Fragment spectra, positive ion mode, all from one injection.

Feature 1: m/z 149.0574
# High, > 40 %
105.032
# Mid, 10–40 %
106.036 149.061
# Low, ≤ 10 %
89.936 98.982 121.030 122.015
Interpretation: The ion is C7H10NaO2+. This scan alone may not settle the call. Eluted at 2 s.

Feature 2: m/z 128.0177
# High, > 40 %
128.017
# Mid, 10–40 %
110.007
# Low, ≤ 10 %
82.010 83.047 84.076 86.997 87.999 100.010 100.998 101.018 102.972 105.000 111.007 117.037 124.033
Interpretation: The ion is C5H6NOS+. This scan alone may not settle the call. Eluted at 12 s.

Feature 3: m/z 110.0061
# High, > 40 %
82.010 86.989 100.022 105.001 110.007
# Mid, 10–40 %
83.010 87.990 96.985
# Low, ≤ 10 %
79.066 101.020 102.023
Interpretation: The ion is C5H4NS+. This ion alone may not settle the call. Much of the strong signal is not assigned to this ion. Eluted at 12 s.

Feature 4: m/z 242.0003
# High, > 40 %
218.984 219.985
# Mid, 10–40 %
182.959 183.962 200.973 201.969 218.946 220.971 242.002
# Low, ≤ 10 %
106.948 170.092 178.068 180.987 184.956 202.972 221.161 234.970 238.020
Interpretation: Reads as inorganic or metal-containing ion. Confidence 0.80. Eluted at 13 s.

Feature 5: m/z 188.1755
# High, > 40 %
171.148 [C9H19N2O+ loss of NH3] 188.174 [C9H22N3O+ precursor]
# Mid, 10–40 %
121.066 129.100 [C6H13N2O+ loss of C3H9N] 147.108
# Low, ≤ 10 %
100.071 117.100 118.946 129.017 129.067 130.083 145.062 147.997 155.019 156.067 163.940 170.092 172.155
Interpretation: Ion formula probably C9H22N3O+. Confidence 0.62. Eluted at 14 s.

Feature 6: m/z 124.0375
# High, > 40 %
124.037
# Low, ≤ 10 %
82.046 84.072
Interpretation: Ion formula probably C4H7NNaO2+. This scan alone may not settle the call. Eluted at 17 s.

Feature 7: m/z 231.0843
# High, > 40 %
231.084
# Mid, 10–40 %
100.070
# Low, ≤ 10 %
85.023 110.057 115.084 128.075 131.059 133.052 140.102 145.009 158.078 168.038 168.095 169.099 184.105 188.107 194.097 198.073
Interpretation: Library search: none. No formula scored well. Eluted at 21 s.

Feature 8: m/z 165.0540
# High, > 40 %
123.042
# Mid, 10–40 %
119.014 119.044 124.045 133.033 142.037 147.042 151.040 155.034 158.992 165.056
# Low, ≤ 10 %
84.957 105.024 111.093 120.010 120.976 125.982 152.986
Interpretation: The ion is C9H9O3+. Eluted at 22 s.

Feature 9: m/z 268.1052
# High, > 40 %
136.061 [C5H6N5+] 268.104 [C10H14N5O4+ precursor]
# Mid, 10–40 %
137.045 [C5H5N4O+]
# Low, ≤ 10 %
133.048 [C5H9O4+] 176.106 200.942 247.134 266.138
Interpretation: Ion formula probably C10H14N5O4+. Class: Purine nucleosides. Confidence 0.66. Eluted at 23 s.
Chance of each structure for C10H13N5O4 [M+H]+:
22% Adenosine, Nc1ncnc2c1ncn2C1OC(CO)C(O)C1O
78% none of these

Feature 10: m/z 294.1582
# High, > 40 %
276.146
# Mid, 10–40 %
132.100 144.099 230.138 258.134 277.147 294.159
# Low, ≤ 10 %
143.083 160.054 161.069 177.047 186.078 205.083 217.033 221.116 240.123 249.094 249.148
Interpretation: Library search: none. No formula scored well. Losses from the precursor: H2O to 276.146, 2 H2O to 258.134. Eluted at 27 s.

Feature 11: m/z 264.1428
# High, > 40 %
246.132 [C11H20NO5+ loss of H2O]
# Mid, 10–40 %
131.055 200.128 [C10H18NO3+ loss of CH2O2 + H2O] 228.126 229.133
# Low, ≤ 10 %
132.100 [C6H14NO2+] 146.024 150.060 188.075 190.074 192.086 [C7H14NO5+ loss of C4H8O] 192.981 218.139 [C10H20NO4+ loss of CH2O2] 219.140 223.966 237.018 239.016 254.056
Interpretation: Likely formula C11H21NO6 ([M+H]+, ion C11H22NO6+). This scan alone may not settle the call. Confidence 0.76. Eluted at 28 s.

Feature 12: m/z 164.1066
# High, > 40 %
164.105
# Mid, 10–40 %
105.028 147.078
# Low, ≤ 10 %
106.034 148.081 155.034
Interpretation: The ion is C10H14NO+. Eluted at 35 s.

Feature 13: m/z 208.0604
# High, > 40 %
162.055 [C9H8NO2+ loss of CH2O2]
# Mid, 10–40 %
105.030 163.055 190.051 [C10H8NO3+ loss of H2O] 208.060 [C10H10NO4+ precursor]
# Low, ≤ 10 %
144.044 [C9H6NO+ loss of CH2O2 + H2O] 176.078 196.066
Interpretation: Ion formula probably C10H10NO4+. This scan alone may not settle the call. Confidence 0.89. Eluted at 60 s.

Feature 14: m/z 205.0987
# High, > 40 %
188.069 [C11H10NO2+ loss of NH3]
# Mid, 10–40 %
189.071 205.095 [C11H13N2O2+ precursor]
# Low, ≤ 10 %
118.062 130.064 [C9H8N+ loss of C2H5NO2] 146.063 152.963 197.006
Interpretation: Tentatively Tryptophan, NC(Cc1c[nH]c2ccccc12)C(=O)O (C11H12N2O2, [M+H]+). This scan alone may not settle the call. Confidence 0.70. Eluted at 81 s.
Chance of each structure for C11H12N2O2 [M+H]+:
70% Tryptophan, NC(Cc1c[nH]c2ccccc12)C(=O)O
30% none of these

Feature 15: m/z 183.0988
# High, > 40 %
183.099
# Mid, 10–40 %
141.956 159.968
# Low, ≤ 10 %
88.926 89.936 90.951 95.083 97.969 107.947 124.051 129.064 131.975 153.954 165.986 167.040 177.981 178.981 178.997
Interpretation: Reads as inorganic or metal-containing ion. Confidence 0.80. Eluted at 89 s.

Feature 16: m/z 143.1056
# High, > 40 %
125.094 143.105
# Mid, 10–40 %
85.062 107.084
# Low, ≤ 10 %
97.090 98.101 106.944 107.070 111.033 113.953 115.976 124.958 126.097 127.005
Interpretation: Likely formula C8H14O2 ([M+H]+, ion C8H15O2+). Eluted at 90 s.

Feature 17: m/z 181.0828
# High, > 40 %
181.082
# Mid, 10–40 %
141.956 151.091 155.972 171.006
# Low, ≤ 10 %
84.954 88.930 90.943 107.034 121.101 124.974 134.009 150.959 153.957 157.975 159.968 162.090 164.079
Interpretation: Reads as inorganic or metal-containing ion. This scan alone may not settle the call. Confidence 0.77. Eluted at 106 s.

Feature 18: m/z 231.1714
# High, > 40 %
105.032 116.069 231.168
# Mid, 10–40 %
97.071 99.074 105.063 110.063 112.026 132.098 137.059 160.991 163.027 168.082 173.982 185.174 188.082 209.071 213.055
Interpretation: Ion formula probably C11H23N2O3+. This scan alone may not settle the call. Much of the strong signal is not assigned to this ion. Eluted at 114 s.

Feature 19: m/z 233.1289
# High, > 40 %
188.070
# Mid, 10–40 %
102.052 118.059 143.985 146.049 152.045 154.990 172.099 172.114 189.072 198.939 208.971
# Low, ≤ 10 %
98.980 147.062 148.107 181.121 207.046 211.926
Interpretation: The ion is C13H17N2O2+. This scan alone may not settle the call. Eluted at 118 s.

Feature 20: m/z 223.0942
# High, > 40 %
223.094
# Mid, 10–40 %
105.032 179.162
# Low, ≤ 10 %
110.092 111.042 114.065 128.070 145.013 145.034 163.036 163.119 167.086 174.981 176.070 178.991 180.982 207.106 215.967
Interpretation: Ion formula probably C10H16NaO4+. This scan alone may not settle the call. Eluted at 127 s.

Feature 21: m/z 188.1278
# High, > 40 %
115.111 [C7H15O+ loss of C2H3NO2] 142.123 [C8H16NO+ loss of CH2O2] 188.129 [C9H18NO3+ precursor]
# Mid, 10–40 %
99.077 163.938 181.955
# Low, ≤ 10 %
115.927 123.077 129.050 130.999 141.962 142.156 143.118 169.050 172.034 186.039
Interpretation: Likely formula C9H17NO3 ([M+H]+, ion C9H18NO3+). Confidence 0.88. Eluted at 127 s.

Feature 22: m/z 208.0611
# High, > 40 %
162.055 [C9H8NO2+ loss of CH2O2]
# Mid, 10–40 %
164.058 190.049 [C10H8NO3+ loss of H2O] 208.062
# Low, ≤ 10 %
121.062 125.981 [C4NO4+ loss of C6H10] 163.061 168.059 172.150 180.103 183.034
Interpretation: Likely formula C10H9NO4 ([M+H]+, ion C10H10NO4+). This scan alone may not settle the call. Confidence 0.92. Eluted at 128 s.

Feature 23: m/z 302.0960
# High, > 40 %
302.097 [C15H16N3O2S+ precursor]
# Mid, 10–40 %
168.046 [C8H10NOS+] 269.116
# Low, ≤ 10 %
116.069 [C5H10NO2+] 135.054 [C7H7N2O+] 136.073 137.081 154.087 [C8H12NO2+] 169.047 184.042 [C8H10NO2S+] 225.099 [C14H13N2O+ loss of CH3NOS] 231.088 250.917 266.174 270.114 283.086 284.056 300.166
Interpretation: Ion formula probably C15H16N3O2S+. Confidence 0.58. Eluted at 129 s.
Chance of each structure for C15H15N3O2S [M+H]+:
11% COc1ccnc(CSc2nc3c(O)cccc3[nH]2)c1C (in silico)
4% Cc1c[nH]c(CSc2nc3ccc(O)cc3[nH]2)c(C)c1=O
85% none of these

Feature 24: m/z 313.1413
# High, > 40 %
149.059 [C9H9O2+]
# Mid, 10–40 %
236.092 [C12H14NO4+ loss of C2H7NO2]
# Low, ≤ 10 %
116.068 [C5H10NO2+] 130.084 [C6H12NO2+] 150.061 189.044 269.903 302.186 311.005 313.143
Interpretation: Ion formula probably C14H21N2O6+. This scan alone may not settle the call. Confidence 0.60. Eluted at 130 s.

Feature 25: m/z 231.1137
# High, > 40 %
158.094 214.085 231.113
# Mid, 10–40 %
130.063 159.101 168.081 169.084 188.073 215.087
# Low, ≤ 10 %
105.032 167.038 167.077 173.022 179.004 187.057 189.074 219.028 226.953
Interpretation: The ion is C13H15N2O2+. This scan alone may not settle the call. Eluted at 131 s.

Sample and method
Sample origin: Homo sapiens
MS platform: maXis
Sample: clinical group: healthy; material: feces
Study: DrugMetabolism
Accession: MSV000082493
